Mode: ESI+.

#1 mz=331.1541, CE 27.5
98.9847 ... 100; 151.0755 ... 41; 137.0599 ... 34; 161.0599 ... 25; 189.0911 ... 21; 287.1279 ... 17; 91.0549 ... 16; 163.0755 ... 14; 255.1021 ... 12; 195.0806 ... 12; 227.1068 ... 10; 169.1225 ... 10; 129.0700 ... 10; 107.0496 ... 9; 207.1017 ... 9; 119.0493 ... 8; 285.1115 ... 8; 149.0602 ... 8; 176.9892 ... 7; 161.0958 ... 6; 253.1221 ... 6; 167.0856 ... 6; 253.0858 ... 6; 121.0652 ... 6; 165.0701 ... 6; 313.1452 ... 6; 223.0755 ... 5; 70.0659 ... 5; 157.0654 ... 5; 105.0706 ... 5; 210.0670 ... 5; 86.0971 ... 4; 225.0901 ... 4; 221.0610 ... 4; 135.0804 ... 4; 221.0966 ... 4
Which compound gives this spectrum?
Likely formula C19H22O5 ([M+H]+, ion C19H23O5+).
Assigned peaks: 287.1279 C17H19O4+ (loss of C2H4O) | 255.1021 C16H15O3+ (loss of C3H8O2) | 253.1221 C17H17O2+ (loss of C2H6O3) | 253.0858 C16H13O3+ (loss of C3H10O2) | 227.1068 C15H15O2+ | 207.1017 C12H15O3+ | 195.0806 C14H11O+ | 189.0911 C12H13O2+ | 169.1225 C10H17O2+ | 167.0856 C13H11+ | 165.0701 C13H9+ | 163.0755 C10H11O2+ | 161.0958 C11H13O+ | 161.0599 C10H9O2+ | 157.0654 C11H9O+ | 151.0755 C9H11O2+ | 149.0602 C9H9O2+ | 137.0599 C8H9O2+ | 135.0804 C9H11O+ | 129.0700 C10H9+ | 121.0652 C8H9O+ | 119.0493 C8H7O+ | 107.0496 C7H7O+ | 105.0706 C8H9+ | 91.0549 C7H7+

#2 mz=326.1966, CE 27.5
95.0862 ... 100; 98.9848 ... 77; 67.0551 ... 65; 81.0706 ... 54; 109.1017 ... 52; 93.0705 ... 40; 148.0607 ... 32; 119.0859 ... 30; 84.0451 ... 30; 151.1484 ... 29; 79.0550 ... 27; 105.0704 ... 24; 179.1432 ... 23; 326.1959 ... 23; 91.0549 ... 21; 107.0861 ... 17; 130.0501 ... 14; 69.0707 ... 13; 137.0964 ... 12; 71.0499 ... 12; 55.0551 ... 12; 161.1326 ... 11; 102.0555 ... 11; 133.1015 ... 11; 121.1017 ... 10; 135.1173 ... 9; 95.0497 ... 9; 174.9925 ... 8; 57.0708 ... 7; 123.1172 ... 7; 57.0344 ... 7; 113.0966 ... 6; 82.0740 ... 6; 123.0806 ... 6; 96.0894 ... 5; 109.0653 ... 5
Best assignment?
Likely formula C17H27NO5 ([M+H]+, ion C17H28NO5+). Class: Carboxylic acids and derivatives.
Assigned peaks: 326.1959 C17H28NO5+ precursor | 179.1432 C12H19O+ | 161.1326 C12H17+ | 151.1484 C11H19+ | 148.0607 C5H10NO4+ | 137.0964 C9H13O+ | 135.1173 C10H15+ | 133.1015 C10H13+ | 130.0501 C5H8NO3+ | 123.1172 C9H15+ | 123.0806 C8H11O+ | 121.1017 C9H13+ | 119.0859 C9H11+ | 113.0966 C7H13O+ | 109.1017 C8H13+ | 109.0653 C7H9O+ | 107.0861 C8H11+ | 105.0704 C8H9+ | 102.0555 C4H8NO2+ | 95.0862 C7H11+ | 95.0497 C6H7O+ | 93.0705 C7H9+ | 91.0549 C7H7+ | 84.0451 C4H6NO+ | 81.0706 C6H9+ | 79.0550 C6H7+ | 71.0499 C4H7O+ | 69.0707 C5H9+ | 67.0551 C5H7+ | 57.0708 C4H9+ | 57.0344 C3H5O+ | 55.0551 C4H7+

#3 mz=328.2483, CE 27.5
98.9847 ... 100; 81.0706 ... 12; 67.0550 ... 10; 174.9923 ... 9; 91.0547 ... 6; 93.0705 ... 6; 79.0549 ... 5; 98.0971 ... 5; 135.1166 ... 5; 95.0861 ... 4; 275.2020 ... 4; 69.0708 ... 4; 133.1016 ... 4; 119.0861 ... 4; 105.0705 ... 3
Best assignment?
Likely formula C18H30O4 ([M+NH4]+, ion C18H34NO4+). Much of the strong signal is not assigned to this ion.

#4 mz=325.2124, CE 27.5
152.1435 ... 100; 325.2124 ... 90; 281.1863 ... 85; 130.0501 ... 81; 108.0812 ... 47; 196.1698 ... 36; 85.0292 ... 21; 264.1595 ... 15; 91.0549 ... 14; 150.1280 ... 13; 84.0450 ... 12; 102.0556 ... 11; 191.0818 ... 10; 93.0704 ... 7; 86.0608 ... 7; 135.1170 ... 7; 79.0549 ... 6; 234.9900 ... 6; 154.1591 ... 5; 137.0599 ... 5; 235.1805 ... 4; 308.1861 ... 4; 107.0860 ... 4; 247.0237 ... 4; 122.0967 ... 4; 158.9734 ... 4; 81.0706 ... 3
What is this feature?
Precursor loses C5H7NO3 to 196.1698. Low-mass fragments fit 154.1591 C10H20N+, 152.1435 C10H18N+, 150.1280 C10H16N+, 135.1170 C10H15+, 130.0501 C5H8NO3+, 108.0812 C7H10N+, 102.0556 C4H8NO2+, 93.0704 C7H9+, 91.0549 C7H7+, 84.0450 C4H6NO+, 79.0549 C6H7+.

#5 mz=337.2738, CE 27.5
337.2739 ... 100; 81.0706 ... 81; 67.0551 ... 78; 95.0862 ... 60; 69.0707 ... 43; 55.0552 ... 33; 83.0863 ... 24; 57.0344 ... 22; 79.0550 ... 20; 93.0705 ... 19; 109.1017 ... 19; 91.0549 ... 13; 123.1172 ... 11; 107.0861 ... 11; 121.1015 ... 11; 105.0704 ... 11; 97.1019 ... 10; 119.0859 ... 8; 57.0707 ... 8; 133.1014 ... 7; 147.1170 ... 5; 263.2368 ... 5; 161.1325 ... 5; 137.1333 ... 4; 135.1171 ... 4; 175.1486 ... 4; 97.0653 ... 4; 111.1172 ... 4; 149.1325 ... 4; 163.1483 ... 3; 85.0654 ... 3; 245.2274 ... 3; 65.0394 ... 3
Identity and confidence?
Likely the lipid MG 18:2 (C21H38O4, [M+H-H2O]+).
Assigned peaks: 337.2739 C21H37O3+ precursor | 263.2368 C18H31O+ (loss of C3H6O2) | 175.1486 C13H19+ | 161.1325 C12H17+ | 149.1325 C11H17+ | 147.1170 C11H15+ | 137.1333 C10H17+ | 135.1171 C10H15+ | 133.1014 C10H13+ | 123.1172 C9H15+ | 121.1015 C9H13+ | 119.0859 C9H11+ | 111.1172 C8H15+ | 109.1017 C8H13+ | 107.0861 C8H11+ | 105.0704 C8H9+ | 97.1019 C7H13+ | 97.0653 C6H9O+ | 95.0862 C7H11+ | 93.0705 C7H9+ | 91.0549 C7H7+ | 83.0863 C6H11+ | 81.0706 C6H9+ | 79.0550 C6H7+ | 69.0707 C5H9+ | 67.0551 C5H7+ | 57.0707 C4H9+ | 57.0344 C3H5O+ | 55.0552 C4H7+

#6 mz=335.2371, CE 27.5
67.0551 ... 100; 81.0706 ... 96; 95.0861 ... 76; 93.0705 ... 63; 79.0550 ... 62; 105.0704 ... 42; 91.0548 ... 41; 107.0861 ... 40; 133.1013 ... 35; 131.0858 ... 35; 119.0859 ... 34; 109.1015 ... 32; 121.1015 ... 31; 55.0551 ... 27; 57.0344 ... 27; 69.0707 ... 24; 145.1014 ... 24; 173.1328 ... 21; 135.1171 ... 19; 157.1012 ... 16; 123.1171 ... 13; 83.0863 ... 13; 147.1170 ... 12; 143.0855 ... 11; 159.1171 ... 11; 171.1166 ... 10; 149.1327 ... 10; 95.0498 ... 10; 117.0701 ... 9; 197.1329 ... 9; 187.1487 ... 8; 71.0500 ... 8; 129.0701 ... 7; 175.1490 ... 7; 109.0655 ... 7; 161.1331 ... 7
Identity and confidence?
Low-mass fragments fit 173.1328 C13H17+, 171.1166 C13H15+, 161.1331 C12H17+, 159.1171 C12H15+, 157.1012 C12H13+, 149.1327 C11H17+, 147.1170 C11H15+, 145.1014 C11H13+, 143.0855 C11H11+, 135.1171 C10H15+, 133.1013 C10H13+, 131.0858 C10H11+, 129.0701 C10H9+, 123.1171 C9H15+, 121.1015 C9H13+, 119.0859 C9H11+, 117.0701 C9H9+, 109.1015 C8H13+, 109.0655 C7H9O+, 107.0861 C8H11+, 105.0704 C8H9+, 95.0861 C7H11+, 95.0498 C6H7O+, 93.0705 C7H9+, 91.0548 C7H7+.

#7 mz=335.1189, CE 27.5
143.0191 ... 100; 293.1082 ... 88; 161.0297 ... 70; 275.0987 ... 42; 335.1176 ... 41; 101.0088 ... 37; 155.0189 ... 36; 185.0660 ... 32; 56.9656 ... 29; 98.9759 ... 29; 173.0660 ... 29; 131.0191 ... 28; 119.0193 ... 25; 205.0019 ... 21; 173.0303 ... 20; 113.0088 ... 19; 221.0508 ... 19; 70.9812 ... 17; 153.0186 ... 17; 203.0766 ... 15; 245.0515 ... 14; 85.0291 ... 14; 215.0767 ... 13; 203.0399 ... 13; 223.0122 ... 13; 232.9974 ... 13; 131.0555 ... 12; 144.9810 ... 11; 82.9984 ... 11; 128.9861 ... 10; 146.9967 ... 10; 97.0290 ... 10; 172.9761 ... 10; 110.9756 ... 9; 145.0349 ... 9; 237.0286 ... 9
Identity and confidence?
Precursor loses C2H2O to 293.1082, C2H4O2 to 275.0987, C5H8O4 to 203.0766, C6H10O5 to 173.0660. Low-mass fragments fit 97.0290 C5H5O2+.

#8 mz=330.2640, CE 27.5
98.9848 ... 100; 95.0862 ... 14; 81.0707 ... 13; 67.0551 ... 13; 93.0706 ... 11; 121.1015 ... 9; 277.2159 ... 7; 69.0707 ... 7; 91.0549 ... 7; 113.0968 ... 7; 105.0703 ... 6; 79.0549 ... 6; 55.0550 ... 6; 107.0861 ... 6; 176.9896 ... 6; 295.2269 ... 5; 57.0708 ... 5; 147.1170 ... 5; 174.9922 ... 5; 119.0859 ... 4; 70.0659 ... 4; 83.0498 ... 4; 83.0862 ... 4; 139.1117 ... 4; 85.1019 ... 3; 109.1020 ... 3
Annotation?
Likely formula C18H32O4 ([M+NH4]+, ion C18H36NO4+). Much of the strong signal is not assigned to this ion.

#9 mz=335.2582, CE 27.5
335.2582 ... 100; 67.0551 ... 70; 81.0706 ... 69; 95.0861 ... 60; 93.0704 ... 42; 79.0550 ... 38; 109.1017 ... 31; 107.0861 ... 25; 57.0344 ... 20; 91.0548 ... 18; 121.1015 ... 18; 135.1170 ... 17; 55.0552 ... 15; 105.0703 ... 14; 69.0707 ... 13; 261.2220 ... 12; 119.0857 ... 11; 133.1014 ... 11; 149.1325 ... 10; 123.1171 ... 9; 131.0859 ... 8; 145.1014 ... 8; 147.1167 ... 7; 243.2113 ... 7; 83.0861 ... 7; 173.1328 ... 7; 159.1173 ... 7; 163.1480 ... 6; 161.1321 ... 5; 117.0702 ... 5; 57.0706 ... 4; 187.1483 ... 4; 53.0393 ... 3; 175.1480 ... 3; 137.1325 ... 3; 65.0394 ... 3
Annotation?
Tentatively the lipid MG 18:3 (C21H36O4, [M+H-H2O]+).
Assigned peaks: 335.2582 C21H35O3+ precursor | 261.2220 C18H29O+ (loss of C3H6O2) | 243.2113 C18H27+ (loss of C3H8O3) | 187.1483 C14H19+ | 175.1480 C13H19+ | 173.1328 C13H17+ | 163.1480 C12H19+ | 161.1321 C12H17+ | 159.1173 C12H15+ | 149.1325 C11H17+ | 147.1167 C11H15+ | 145.1014 C11H13+ | 135.1170 C10H15+ | 133.1014 C10H13+ | 131.0859 C10H11+ | 123.1171 C9H15+ | 121.1015 C9H13+ | 119.0857 C9H11+ | 117.0702 C9H9+ | 109.1017 C8H13+ | 107.0861 C8H11+ | 105.0703 C8H9+ | 95.0861 C7H11+ | 93.0704 C7H9+ | 91.0548 C7H7+ | 83.0861 C6H11+ | 81.0706 C6H9+ | 79.0550 C6H7+ | 69.0707 C5H9+ | 67.0551 C5H7+ | 57.0706 C4H9+ | 57.0344 C3H5O+ | 55.0552 C4H7+ | 53.0393 C4H5+

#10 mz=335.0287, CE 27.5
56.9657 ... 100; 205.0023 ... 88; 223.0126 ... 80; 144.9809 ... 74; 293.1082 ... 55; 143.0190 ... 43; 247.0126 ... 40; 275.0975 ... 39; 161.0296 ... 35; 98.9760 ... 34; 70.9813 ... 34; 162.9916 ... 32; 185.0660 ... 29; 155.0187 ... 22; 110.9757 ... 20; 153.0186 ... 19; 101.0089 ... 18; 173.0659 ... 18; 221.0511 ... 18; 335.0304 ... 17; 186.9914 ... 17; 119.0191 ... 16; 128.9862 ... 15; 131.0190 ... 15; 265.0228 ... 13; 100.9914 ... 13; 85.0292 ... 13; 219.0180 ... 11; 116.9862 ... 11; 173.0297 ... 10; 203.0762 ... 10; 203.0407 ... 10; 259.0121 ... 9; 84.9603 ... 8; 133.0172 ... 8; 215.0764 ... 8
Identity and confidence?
Likely calcium adduct ion: CaC10H15O10+.

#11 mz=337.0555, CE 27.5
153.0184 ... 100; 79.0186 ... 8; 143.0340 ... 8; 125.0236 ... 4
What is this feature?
Tentatively COC(=O)c1cc(O)c(O)c(OC(=O)c2cc(O)c(O)c(O)c2)c1 or a related isomer (C15H12O9, [M+H]+). Class: Depsides and depsidones.
Ranked candidates for C15H12O9 [M+H]+: 10% COC(=O)c1cc(O)c(O)c(OC(=O)c2cc(O)c(O)c(O)c2)c1 | 9% COc1c(O)cc(C(=O)O)cc1OC(=O)c1cc(O)c(O)c(O)c1 (in silico) | 81% something else
Assigned peaks: 153.0184 C7H5O4+ | 143.0340 C6H7O4+ | 79.0186 C5H3O+

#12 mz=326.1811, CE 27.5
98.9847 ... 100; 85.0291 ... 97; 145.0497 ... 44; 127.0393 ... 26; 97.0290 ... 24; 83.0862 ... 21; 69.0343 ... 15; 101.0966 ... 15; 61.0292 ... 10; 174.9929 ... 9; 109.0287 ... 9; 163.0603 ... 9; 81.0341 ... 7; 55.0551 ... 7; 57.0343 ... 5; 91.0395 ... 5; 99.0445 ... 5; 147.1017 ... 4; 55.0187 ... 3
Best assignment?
Likely formula C13H24O8 ([M+NH4]+, ion C13H28NO8+). Class: Fatty Acyls.
Assigned peaks: 163.0603 C6H11O5+ | 147.1017 C7H15O3+ | 145.0497 C6H9O4+ | 127.0393 C6H7O3+ | 109.0287 C6H5O2+ | 101.0966 C6H13O+ | 99.0445 C5H7O2+ | 97.0290 C5H5O2+ | 91.0395 C3H7O3+ | 85.0291 C4H5O2+ | 83.0862 C6H11+ | 81.0341 C5H5O+ | 69.0343 C4H5O+ | 61.0292 C2H5O2+ | 57.0343 C3H5O+ | 55.0551 C4H7+

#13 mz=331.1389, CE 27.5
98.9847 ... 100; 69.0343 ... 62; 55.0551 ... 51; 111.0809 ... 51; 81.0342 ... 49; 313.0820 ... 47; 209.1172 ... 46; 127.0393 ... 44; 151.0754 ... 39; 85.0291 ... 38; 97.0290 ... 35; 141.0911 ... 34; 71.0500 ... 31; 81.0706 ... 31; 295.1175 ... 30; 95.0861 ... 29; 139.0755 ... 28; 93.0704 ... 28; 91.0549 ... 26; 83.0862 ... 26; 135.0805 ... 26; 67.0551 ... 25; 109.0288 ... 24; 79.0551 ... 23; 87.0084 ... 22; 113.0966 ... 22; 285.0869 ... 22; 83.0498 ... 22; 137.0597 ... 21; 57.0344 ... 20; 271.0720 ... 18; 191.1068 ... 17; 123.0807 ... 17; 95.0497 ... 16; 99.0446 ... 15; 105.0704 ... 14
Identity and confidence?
Composition C15H23O8+; not identified further.
Assigned peaks: 295.1175 C15H19O6+ (loss of 2 H2O) | 209.1172 C12H17O3+ | 191.1068 C12H15O2+ | 151.0754 C9H11O2+ | 141.0911 C8H13O2+ | 139.0755 C8H11O2+ | 137.0597 C8H9O2+ | 135.0805 C9H11O+ | 127.0393 C6H7O3+ | 123.0807 C8H11O+ | 113.0966 C7H13O+ | 111.0809 C7H11O+ | 109.0288 C6H5O2+ | 105.0704 C8H9+ | 99.0446 C5H7O2+ | 97.0290 C5H5O2+ | 95.0861 C7H11+ | 95.0497 C6H7O+ | 93.0704 C7H9+ | 91.0549 C7H7+ | 87.0084 C3H3O3+ | 85.0291 C4H5O2+ | 83.0862 C6H11+ | 83.0498 C5H7O+ | 81.0706 C6H9+ | 81.0342 C5H5O+ | 79.0551 C6H7+ | 71.0500 C4H7O+ | 69.0343 C4H5O+ | 67.0551 C5H7+ | 57.0344 C3H5O+ | 55.0551 C4H7+

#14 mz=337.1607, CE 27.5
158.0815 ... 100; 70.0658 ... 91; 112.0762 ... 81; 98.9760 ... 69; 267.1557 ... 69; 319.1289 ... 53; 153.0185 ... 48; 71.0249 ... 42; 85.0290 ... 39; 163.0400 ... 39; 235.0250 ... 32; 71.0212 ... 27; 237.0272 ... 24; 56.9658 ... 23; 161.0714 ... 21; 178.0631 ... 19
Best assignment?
Best ion formula, uncertain: C13H25N2O8+.
Assigned peaks: 267.1557 C10H23N2O6+ (loss of C3H2O2) | 178.0631 C10H10O3+• | 163.0400 C9H7O3+ | 161.0714 C9H9N2O+ | 158.0815 C7H12NO3+ | 153.0185 C7H5O4+ | 112.0762 C6H10NO+ | 85.0290 C4H5O2+ | 71.0249 C2H3N2O+ | 70.0658 C4H8N+

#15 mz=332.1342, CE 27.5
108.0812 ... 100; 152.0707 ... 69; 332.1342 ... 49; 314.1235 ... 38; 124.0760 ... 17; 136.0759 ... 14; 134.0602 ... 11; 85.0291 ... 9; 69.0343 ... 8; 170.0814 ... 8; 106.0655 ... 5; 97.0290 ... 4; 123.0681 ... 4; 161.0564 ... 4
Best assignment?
Tentatively Pyridoxine + O-Hex, Cc1ncc(COC2OC(CO)C(O)C(O)C2O)c(CO)c1O or a related isomer (C14H21NO8, [M+H]+). Class: Pyridines and derivatives.
Ranked candidates for C14H21NO8 [M+H]+: 24% Pyridoxine + O-Hex, Cc1ncc(COC2OC(CO)C(O)C(O)C2O)c(CO)c1O | 6% Cc1ncc(COCC2OC(O)C(O)C(O)C2O)c(CO)c1O | 4% Cc1ncc(COC2(CO)OC(CO)C(O)C2O)c(CO)c1O | 66% something else
Assigned peaks: 332.1342 C14H22NO8+ precursor | 314.1235 C14H20NO7+ (loss of H2O) | 170.0814 C8H12NO3+ | 152.0707 C8H10NO2+ | 136.0759 C8H10NO+ | 134.0602 C8H8NO+ | 124.0760 C7H10NO+ | 108.0812 C7H10N+ | 106.0655 C7H8N+ | 97.0290 C5H5O2+ | 85.0291 C4H5O2+ | 69.0343 C4H5O+

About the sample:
Species named by the depositors: Toxicodendron succedaneum
Acquired on: Q Exactive
Project: Reference metabolome of Toxicodendron succedaneum, several tissues, redundant spectra removed
